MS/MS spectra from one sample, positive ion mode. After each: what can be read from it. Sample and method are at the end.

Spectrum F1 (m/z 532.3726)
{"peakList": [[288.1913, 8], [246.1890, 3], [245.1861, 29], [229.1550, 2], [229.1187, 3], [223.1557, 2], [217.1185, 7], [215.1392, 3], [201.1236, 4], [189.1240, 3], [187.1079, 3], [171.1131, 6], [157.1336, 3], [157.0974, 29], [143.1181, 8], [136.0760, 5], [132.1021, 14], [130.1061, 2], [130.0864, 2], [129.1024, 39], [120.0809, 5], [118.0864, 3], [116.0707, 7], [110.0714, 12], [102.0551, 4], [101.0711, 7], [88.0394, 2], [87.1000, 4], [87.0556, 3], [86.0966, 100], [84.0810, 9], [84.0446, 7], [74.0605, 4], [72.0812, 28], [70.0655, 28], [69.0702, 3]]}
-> By mass alone: 116.0707 C5H10NO2+, 101.0711 C4H9N2O+, 86.0966 C5H12N+, 84.0810 C5H10N+, 84.0446 C4H6NO+, 72.0812 C4H10N+, 70.0655 C4H8N+. Possible markers: 86.0966 (leucine or isoleucine immonium), 70.0655 (proline immonium). Eluted at 1.8 min.

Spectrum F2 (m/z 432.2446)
{"peakList": [[301.1504, 6, "C12H21N4O5+"], [283.1398, 10, "C12H19N4O4+"], [273.1560, 5, "C11H21N4O4+"], [255.1455, 13], [231.1704, 9, "C11H23N2O3+"], [229.1184, 6, "C10H17N2O4+"], [215.1393, 6, "C10H19N2O3+"], [203.0665, 6, "C7H11N2O5+"], [202.0824, 11, "C7H12N3O4+"], [201.1234, 8, "C9H17N2O3+"], [199.1809, 4, "C11H23N2O+"], [187.1440, 4, "C9H19N2O2+"], [187.1081, 12, "C8H15N2O3+"], [185.1650, 4], [184.0719, 10, "C7H10N3O3+"], [173.1286, 4], [159.1129, 7, "C7H15N2O2+"], [157.0611, 5, "C6H9N2O3+"], [141.1024, 7, "C7H13N2O+"], [136.0758, 4, "C8H10NO+"], [132.1021, 8, "C6H14NO2+"], [130.0865, 4], [129.1023, 7, "C6H13N2O+"], [120.0809, 6], [116.0707, 8, "C5H10NO2+"], [115.0504, 4], [110.0713, 5, "C5H8N3+"], [102.0550, 4, "C4H8NO2+"], [87.0999, 4], [87.0554, 5, "C3H7N2O+"], [86.0966, 73, "C5H12N+"], [84.0810, 11, "C5H10N+"], [84.0446, 5, "C4H6NO+"], [72.0812, 100, "C4H10N+"], [70.0655, 24, "C4H8N+"], [60.0449, 8, "C2H6NO+"]]}
-> Likely formula C18H33N5O7 ([M+H]+, ion C18H34N5O7+). Eluted at 1.8 min.

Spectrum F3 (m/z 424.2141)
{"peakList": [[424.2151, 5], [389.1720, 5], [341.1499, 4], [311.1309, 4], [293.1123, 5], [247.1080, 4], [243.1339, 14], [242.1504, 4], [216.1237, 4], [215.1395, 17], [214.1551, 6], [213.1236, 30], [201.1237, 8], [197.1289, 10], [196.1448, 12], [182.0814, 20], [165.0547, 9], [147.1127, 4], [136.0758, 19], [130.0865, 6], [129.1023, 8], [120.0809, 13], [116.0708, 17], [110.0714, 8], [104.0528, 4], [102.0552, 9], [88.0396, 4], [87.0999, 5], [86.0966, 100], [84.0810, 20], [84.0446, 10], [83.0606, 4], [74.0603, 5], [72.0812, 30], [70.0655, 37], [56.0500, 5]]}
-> By mass alone: 116.0708 C5H10NO2+, 102.0552 C4H8NO2+, 86.0966 C5H12N+, 84.0810 C5H10N+, 84.0446 C4H6NO+, 72.0812 C4H10N+, 70.0655 C4H8N+. Possible markers: 86.0966 (leucine or isoleucine immonium), 84.0810 (lysine or pipecolate immonium), 70.0655 (proline immonium). Eluted at 1.9 min.

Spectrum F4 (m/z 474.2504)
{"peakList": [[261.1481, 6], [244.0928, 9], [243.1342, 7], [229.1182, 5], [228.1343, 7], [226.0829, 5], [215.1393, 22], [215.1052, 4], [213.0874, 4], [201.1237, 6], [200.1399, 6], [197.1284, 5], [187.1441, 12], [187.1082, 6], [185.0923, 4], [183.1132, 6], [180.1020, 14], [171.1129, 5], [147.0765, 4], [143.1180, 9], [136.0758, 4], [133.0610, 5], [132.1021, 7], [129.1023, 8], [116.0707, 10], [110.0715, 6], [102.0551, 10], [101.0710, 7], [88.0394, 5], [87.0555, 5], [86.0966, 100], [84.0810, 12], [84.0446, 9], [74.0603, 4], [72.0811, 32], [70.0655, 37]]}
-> By mass alone: 116.0707 C5H10NO2+, 102.0551 C4H8NO2+, 101.0710 C4H9N2O+, 88.0394 C3H6NO2+, 87.0555 C3H7N2O+, 86.0966 C5H12N+, 84.0810 C5H10N+, 84.0446 C4H6NO+, 72.0811 C4H10N+, 70.0655 C4H8N+. Possible markers: 86.0966 (leucine or isoleucine immonium), 70.0655 (proline immonium). Eluted at 1.9 min.

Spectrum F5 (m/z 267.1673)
{"peakList": [[267.1678, 30, "C12H24N2NaO3+ precursor"], [251.1497, 3], [225.0998, 4], [222.0765, 4], [221.1289, 2], [166.0866, 6, "C9H12NO2+"], [164.0816, 3], [162.0552, 3], [156.0769, 11], [154.0842, 7, "C6H13NNaO2+"], [147.1130, 7, "C6H15N2O2+"], [144.0810, 4], [136.0760, 7, "C8H10NO+"], [134.0598, 2], [132.1019, 3], [130.0864, 10, "C6H12NO2+"], [129.1022, 9, "C6H13N2O+"], [128.0705, 3], [121.0843, 9], [121.0647, 2], [120.0809, 100], [116.0710, 8, "C5H10NO2+"], [110.0714, 17], [103.0544, 4, "C8H7+"], [93.0699, 2], [89.0600, 6], [87.1000, 3], [86.0966, 39, "C5H12N+"], [84.0810, 28, "C5H10N+"], [84.0447, 5, "C4H6NO+"], [74.0604, 12, "C3H8NO+"], [73.0288, 7, "C3H5O2+"], [72.0812, 18, "C4H10N+"], [70.0655, 18, "C4H8N+"], [69.0704, 5, "C5H9+"], [56.0500, 3]]}
-> [M+Na]+ of C12H24N2O3; a weak lead is Leucylleucine, CC(C)CC(N)C(=O)NC(CC(C)C)C(=O)O or something close to it. Likely class: Carboxylic acids and derivatives. Eluted at 1.9 min.
Chance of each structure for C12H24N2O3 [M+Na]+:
- Isoleucylisoleucine, CCC(C)C(N)C(=O)NC(C(=O)O)C(C)CC: 6%
- H-Ile-Leu-OH, CCC(C)C(N)C(=O)NC(CC(C)C)C(=O)O: 4%
- Leucylleucine, CC(C)CC(N)C(=O)NC(CC(C)C)C(=O)O: 4%
- other: 86%

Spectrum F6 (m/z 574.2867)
{"peakList": [[443.2266, 9], [344.1566, 17], [244.0932, 9], [233.1248, 17, "C8H17N4O4+"], [229.1550, 41, "C11H21N2O3+"], [228.1349, 13, "C10H18N3O3+"], [217.1184, 10, "C9H17N2O4+"], [216.0985, 14], [215.1394, 19, "C10H19N2O3+"], [214.1182, 12, "C9H16N3O3+"], [213.1234, 17, "C10H17N2O3+"], [201.1239, 14, "C9H17N2O3+"], [200.1399, 16, "C9H18N3O2+"], [186.1234, 13, "C8H16N3O2+"], [186.0879, 17, "C7H12N3O3+"], [183.1128, 14, "C9H15N2O2+"], [173.1288, 9, "C8H17N2O2+"], [159.0767, 36, "C6H11N2O3+"], [143.1182, 8, "C7H15N2O+"], [136.0758, 14, "C8H10NO+"], [132.1020, 13, "C6H14NO2+"], [131.0818, 10, "C5H11N2O2+"], [129.1024, 19, "C6H13N2O+"], [129.0659, 9, "C5H9N2O2+"], [116.0707, 29, "C5H10NO2+"], [115.0504, 10, "C4H7N2O2+"], [110.0714, 14, "C5H8N3+"], [102.0552, 16, "C4H8NO2+"], [101.0711, 29, "C4H9N2O+"], [87.0554, 14, "C3H7N2O+"], [86.0966, 94, "C5H12N+"], [84.0810, 31, "C5H10N+"], [84.0446, 32, "C4H6NO+"], [74.0604, 23, "C3H8NO+"], [72.0812, 60, "C4H10N+"], [70.0655, 100, "C4H8N+"]]}
-> Ion formula probably C23H40N7O10+. A better scan would help confirm this. Eluted at 1.9 min.

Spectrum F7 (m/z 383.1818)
{"peakList": [[383.1818, 28, "C18H27N2O7+ precursor"], [321.1526, 3], [320.1492, 12, "C17H22NO5+ (CH5NO2 lost)"], [269.1602, 2], [251.1505, 9, "C11H23O6+"], [223.1559, 7], [219.0656, 4], [209.0810, 12, "C11H13O4+"], [201.1235, 8, "C9H17N2O3+"], [191.0703, 9, "C11H11O3+"], [182.0814, 6, "C9H12NO3+"], [178.1343, 3], [174.1322, 4], [173.1287, 38, "C8H17N2O2+"], [166.0612, 3], [165.0550, 3], [156.0769, 3], [148.1167, 2], [147.1130, 26, "C6H15N2O2+"], [136.0759, 8, "C8H10NO+"], [131.0898, 2], [130.0864, 31, "C6H12NO2+"], [129.1023, 6, "C6H13N2O+"], [120.0809, 4], [116.0708, 6, "C5H10NO2+"], [110.0714, 19], [87.0555, 4, "C3H7N2O+"], [86.0966, 31, "C5H12N+"], [85.0842, 5], [84.0810, 100, "C5H10N+"], [84.0446, 3], [74.0604, 2], [72.0812, 9, "C4H10N+"], [70.0655, 14, "C4H8N+"], [60.0449, 4, "C2H6NO+"], [56.0500, 2]]}
-> Ion formula probably C18H27N2O7+. Eluted at 1.9 min.

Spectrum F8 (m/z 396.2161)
{"peakList": [[396.2169, 4, "C19H30N3O6+ precursor"], [359.1609, 4], [343.1656, 6, "C19H23N2O4+ (2 H2O + NH3 lost)"], [341.1496, 5], [234.1686, 3], [234.1125, 8, "C13H16NO3+"], [221.1653, 3], [216.1429, 4], [215.1394, 26, "C10H19N2O3+"], [198.0915, 3], [188.1478, 10], [187.1443, 100, "C9H19N2O2+"], [186.1126, 2], [182.0811, 9, "C9H12NO3+"], [165.0550, 4], [150.0917, 2], [143.1179, 7, "C7H15N2O+"], [142.1228, 6, "C8H16NO+"], [136.0759, 9, "C8H10NO+"], [130.0865, 4], [129.1024, 4], [121.0844, 4], [120.0809, 13], [116.0707, 12, "C5H10NO2+"], [110.0714, 5, "C5H8N3+"], [102.0551, 2], [101.0711, 14, "C4H9N2O+"], [87.0999, 5], [87.0554, 2], [86.0966, 47, "C5H12N+"], [84.0810, 13, "C5H10N+"], [84.0446, 5, "C4H6NO+"], [74.0604, 11, "C3H8NO+"], [72.0811, 11, "C4H10N+"], [70.0655, 17, "C4H8N+"], [56.0500, 3]]}
-> Likely formula C19H29N3O6 ([M+H]+, ion C19H30N3O6+). Likely class: Polypeptides. Eluted at 1.9 min.
Chance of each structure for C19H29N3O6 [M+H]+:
- Thr-Leu-Tyr, CC(C)CC(NC(=O)C(N)C(C)O)C(=O)NC(Cc1ccc(O)cc1)C(=O)O: 27%
- Thr-Ile-Tyr, CCC(C)C(NC(=O)C(N)C(C)O)C(=O)NC(Cc1ccc(O)cc1)C(=O)O: 11%
- other: 62%

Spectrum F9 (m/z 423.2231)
{"peakList": [[311.1339, 3], [243.1335, 6, "C11H19N2O4+"], [242.1508, 5, "C11H20N3O3+"], [225.1232, 4], [215.1395, 15, "C10H19N2O3+"], [214.1549, 4, "C10H20N3O2+"], [201.1235, 11, "C9H17N2O3+"], [197.1289, 12, "C10H17N2O2+"], [196.1446, 8, "C10H18N3O+"], [182.0814, 25, "C9H12NO3+"], [165.0550, 9, "C9H9O3+"], [157.1338, 8, "C8H17N2O+"], [156.0771, 3], [147.1130, 5, "C6H15N2O2+"], [141.0660, 3], [136.0759, 23, "C8H10NO+"], [132.1019, 4], [130.0865, 6, "C6H12NO2+"], [129.1023, 9, "C6H13N2O+"], [129.0659, 5, "C5H9N2O2+"], [120.0809, 10], [116.0707, 14, "C5H10NO2+"], [110.0714, 9, "C5H8N3+"], [102.0551, 9, "C4H8NO2+"], [101.0711, 6, "C4H9N2O+"], [88.0394, 4, "C3H6NO2+"], [87.0999, 6], [87.0555, 4], [86.0966, 100, "C5H12N+"], [84.0810, 21, "C5H10N+"], [84.0446, 12, "C4H6NO+"], [74.0604, 7, "C3H8NO+"], [72.0812, 25, "C4H10N+"], [70.0655, 33, "C4H8N+"], [60.0449, 5, "C2H6NO+"], [56.0500, 3]]}
-> [M+H]+ of C20H30N4O6; a weak lead is Gln-Leu-Tyr, CC(C)CC(NC(=O)C(N)CCC(N)=O)C(=O)NC(Cc1ccc(O)cc1)C(=O)O or something close to it. Likely class: Polypeptides. Eluted at 1.9 min.

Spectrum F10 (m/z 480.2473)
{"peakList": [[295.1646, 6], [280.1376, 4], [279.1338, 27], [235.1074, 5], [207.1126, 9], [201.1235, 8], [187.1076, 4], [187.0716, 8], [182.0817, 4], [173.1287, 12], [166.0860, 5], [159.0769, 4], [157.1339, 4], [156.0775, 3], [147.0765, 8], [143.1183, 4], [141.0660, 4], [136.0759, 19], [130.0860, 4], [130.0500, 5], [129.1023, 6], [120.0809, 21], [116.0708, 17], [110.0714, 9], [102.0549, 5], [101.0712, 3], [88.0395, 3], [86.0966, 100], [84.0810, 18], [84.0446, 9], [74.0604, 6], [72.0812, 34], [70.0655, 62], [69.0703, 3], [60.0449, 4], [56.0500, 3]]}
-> By mass alone: 147.0765 C5H11N2O3+, 130.0500 C5H8NO3+, 116.0708 C5H10NO2+, 86.0966 C5H12N+, 84.0810 C5H10N+, 84.0446 C4H6NO+, 74.0604 C3H8NO+, 72.0812 C4H10N+, 70.0655 C4H8N+. Possible markers: 86.0966 (leucine or isoleucine immonium), 84.0810 (lysine or pipecolate immonium), 70.0655 (proline immonium). Eluted at 1.9 min.

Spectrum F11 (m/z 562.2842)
{"peakList": [[331.1248, 13], [260.0880, 10, "C9H14N3O6+"], [242.0778, 19], [229.1185, 9, "C10H17N2O4+"], [215.1395, 12, "C10H19N2O3+"], [201.1235, 27, "C9H17N2O3+"], [187.1434, 10, "C9H19N2O2+"], [187.1081, 15, "C8H15N2O3+"], [186.1246, 9], [185.0559, 17, "C7H9N2O4+"], [183.1129, 7, "C9H15N2O2+"], [173.1287, 22, "C8H17N2O2+"], [159.1127, 10, "C7H15N2O2+"], [159.0921, 10, "C10H11N2+"], [143.1181, 8, "C7H15N2O+"], [136.0760, 10, "C8H10NO+"], [130.0862, 6, "C6H12NO2+"], [130.0501, 7, "C5H8NO3+"], [129.1023, 14, "C6H13N2O+"], [120.0807, 13], [120.0658, 12], [118.0864, 6, "C5H12NO2+"], [116.0708, 20, "C5H10NO2+"], [110.0715, 12, "C5H8N3+"], [102.0550, 14, "C4H8NO2+"], [101.0712, 11, "C4H9N2O+"], [88.0394, 9, "C3H6NO2+"], [87.0998, 7], [87.0554, 12, "C3H7N2O+"], [86.0966, 100, "C5H12N+"], [84.0810, 29, "C5H10N+"], [84.0446, 17, "C4H6NO+"], [74.0604, 17, "C3H8NO+"], [72.0812, 61, "C4H10N+"], [70.0655, 50, "C4H8N+"], [60.0449, 7, "C2H6NO+"]]}
-> Ion formula probably C25H41N5NaO8+. Another ion of the same compound would help confirm this. Eluted at 1.9 min.

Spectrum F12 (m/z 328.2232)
{"peakList": [[328.2232, 18, "C16H30N3O4+ precursor"], [230.1583, 6], [229.1550, 42, "C11H21N2O3+ (C5H9NO lost)"], [216.1428, 10], [215.1394, 90, "C10H19N2O3+"], [213.1600, 4], [212.1478, 1], [211.1444, 11, "C11H19N2O2+"], [197.1285, 6, "C10H17N2O2+"], [185.1650, 9, "C10H21N2O+"], [184.1529, 2], [183.1494, 16, "C10H19N2O+"], [169.1337, 8, "C9H17N2O+"], [164.0933, 2], [133.0860, 2], [132.1019, 1], [129.1023, 2], [126.0549, 2], [120.0809, 4], [118.0865, 2], [117.0744, 1], [116.0707, 19, "C5H10NO2+"], [110.0715, 2], [98.0602, 2], [89.0598, 5], [87.0999, 2], [86.0966, 34, "C5H12N+"], [84.0810, 4, "C5H10N+"], [84.0447, 1], [72.0811, 17, "C4H10N+"], [71.0688, 4], [70.0655, 100, "C4H8N+"], [69.0703, 1]]}
-> [M+H]+ of C16H29N3O4; a weak lead is CCC(C)C(NC(=O)C1CCCN1C(=O)C(N)C(C)C)C(=O)O or something close to it. Likely class: Carboxylic acids and derivatives. Eluted at 1.9 min.
Chance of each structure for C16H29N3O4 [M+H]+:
- Ile-Pro-Val, CCC(C)C(N)C(=O)N1CCCC1C(=O)NC(C(=O)O)C(C)C: 28%
- Leu-Pro-Val, CC(C)CC(N)C(=O)N1CCCC1C(=O)NC(C(=O)O)C(C)C: 10%
- CCC(C)C(NC(=O)C1CCCN1C(=O)C(N)C(C)C)C(=O)O: 3%
- other: 59%

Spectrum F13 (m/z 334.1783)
{"peakList": [[334.1756, 8, "C17H24N3O4+ precursor"], [289.2021, 9], [263.1396, 14, "C14H19N2O3+ (C3H5NO lost)"], [221.0953, 3], [220.1370, 4], [216.1429, 4], [191.1183, 9, "C11H15N2O+"], [188.1478, 4], [188.0707, 9, "C11H10NO2+"], [187.1441, 4], [187.1080, 17, "C8H15N2O3+"], [185.1287, 21, "C9H17N2O2+"], [173.1284, 3], [169.0974, 8, "C8H13N2O2+"], [158.1374, 5], [157.1338, 61, "C8H17N2O+"], [150.0584, 21], [141.1023, 12, "C7H13N2O+"], [136.0759, 4, "C8H10NO+"], [133.0320, 5], [130.0864, 4, "C6H12NO2+"], [129.1024, 4, "C6H13N2O+"], [120.0809, 29], [116.0707, 34, "C5H10NO2+"], [110.0714, 6, "C5H8N3+"], [104.0529, 7], [102.0552, 3], [87.0999, 9], [86.0966, 100, "C5H12N+"], [84.0810, 14, "C5H10N+"], [84.0446, 6, "C4H6NO+"], [74.0604, 7, "C3H8NO+"], [72.0812, 11, "C4H10N+"], [71.0688, 3], [70.0655, 66, "C4H8N+"], [56.0500, 3]]}
-> Ion formula probably C17H24N3O4+. Eluted at 1.9 min.

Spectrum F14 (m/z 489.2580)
{"peakList": [[454.2568, 6], [406.2348, 7], [341.1829, 6], [260.1239, 6, "C10H18N3O5+"], [258.1079, 6, "C10H16N3O5+"], [243.1339, 32, "C11H19N2O4+"], [242.1135, 17, "C10H16N3O4+"], [240.0981, 8, "C10H14N3O4+"], [231.1704, 10, "C11H23N2O3+"], [230.1398, 7, "C11H20NO4+"], [229.1186, 21, "C10H17N2O4+"], [215.1393, 9, "C10H19N2O3+"], [201.1235, 29, "C9H17N2O3+"], [197.1287, 14, "C10H17N2O2+"], [183.1129, 8, "C9H15N2O2+"], [173.1289, 9, "C8H17N2O2+"], [171.1131, 6, "C8H15N2O2+"], [159.0767, 9, "C6H11N2O3+"], [155.1180, 9, "C8H15N2O+"], [147.0765, 5, "C5H11N2O3+"], [143.1181, 8, "C7H15N2O+"], [132.1021, 20, "C6H14NO2+"], [129.1023, 10, "C6H13N2O+"], [129.0660, 9, "C5H9N2O2+"], [120.0809, 6], [116.0707, 16, "C5H10NO2+"], [110.0714, 11, "C5H8N3+"], [102.0551, 17, "C4H8NO2+"], [101.0710, 7, "C4H9N2O+"], [87.0999, 6], [86.0966, 100, "C5H12N+"], [84.0810, 17, "C5H10N+"], [84.0446, 20, "C4H6NO+"], [74.0604, 16, "C3H8NO+"], [72.0812, 81, "C4H10N+"], [70.0655, 37, "C4H8N+"]]}
-> Likely formula C21H36N4O9 ([M+H]+, ion C21H37N4O9+). A better scan would help confirm this. Eluted at 1.9 min.

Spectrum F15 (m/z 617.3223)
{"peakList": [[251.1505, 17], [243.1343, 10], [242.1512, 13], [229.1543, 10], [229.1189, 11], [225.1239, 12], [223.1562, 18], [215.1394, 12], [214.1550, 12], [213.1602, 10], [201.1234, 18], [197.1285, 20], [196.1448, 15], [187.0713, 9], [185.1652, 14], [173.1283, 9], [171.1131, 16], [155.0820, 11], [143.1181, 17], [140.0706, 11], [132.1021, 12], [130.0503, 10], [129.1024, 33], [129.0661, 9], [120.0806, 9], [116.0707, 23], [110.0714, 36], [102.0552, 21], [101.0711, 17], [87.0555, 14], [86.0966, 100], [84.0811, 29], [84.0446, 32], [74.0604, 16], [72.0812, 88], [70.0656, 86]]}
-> By mass alone: 130.0503 C5H8NO3+, 129.0661 C5H9N2O2+, 116.0707 C5H10NO2+, 102.0552 C4H8NO2+, 101.0711 C4H9N2O+, 87.0555 C3H7N2O+, 86.0966 C5H12N+, 84.0811 C5H10N+, 84.0446 C4H6NO+, 74.0604 C3H8NO+, 72.0812 C4H10N+, 70.0656 C4H8N+. Possible markers: 86.0966 (leucine or isoleucine immonium), 84.0811 (lysine or pipecolate immonium), 84.0446 (glutamate or glutamine fragment). Eluted at 1.9 min.

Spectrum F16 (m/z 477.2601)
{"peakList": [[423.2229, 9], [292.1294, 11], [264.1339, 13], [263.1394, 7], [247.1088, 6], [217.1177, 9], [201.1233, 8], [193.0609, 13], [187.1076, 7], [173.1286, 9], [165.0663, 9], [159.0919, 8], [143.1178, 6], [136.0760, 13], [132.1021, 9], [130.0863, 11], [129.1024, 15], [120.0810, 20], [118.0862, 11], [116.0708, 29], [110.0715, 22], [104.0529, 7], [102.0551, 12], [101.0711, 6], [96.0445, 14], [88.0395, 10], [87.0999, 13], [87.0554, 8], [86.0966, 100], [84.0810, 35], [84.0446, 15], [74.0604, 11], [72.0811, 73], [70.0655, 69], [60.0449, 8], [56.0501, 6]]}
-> By mass alone: 159.0919 C10H11N2+, 118.0862 C5H12NO2+, 116.0708 C5H10NO2+, 102.0551 C4H8NO2+, 101.0711 C4H9N2O+, 88.0395 C3H6NO2+, 87.0554 C3H7N2O+, 86.0966 C5H12N+, 84.0810 C5H10N+, 84.0446 C4H6NO+, 74.0604 C3H8NO+, 72.0811 C4H10N+, 70.0655 C4H8N+, 60.0449 C2H6NO+, 56.0501 C3H6N+. Possible markers: 86.0966 (leucine or isoleucine immonium), 84.0810 (lysine or pipecolate immonium), 70.0655 (proline immonium). Formula candidates: C25H37N2O7+ 0.28. Eluted at 1.9 min.

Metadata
Organism or sample type: Mus musculus
MS platform: QExactive
Preparation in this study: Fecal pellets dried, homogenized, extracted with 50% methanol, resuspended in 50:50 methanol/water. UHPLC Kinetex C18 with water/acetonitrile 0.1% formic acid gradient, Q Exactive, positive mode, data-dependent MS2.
Time: 1 week
Strain: DBA/2J
Material: feces
Study: Mouse Paroxetine administration
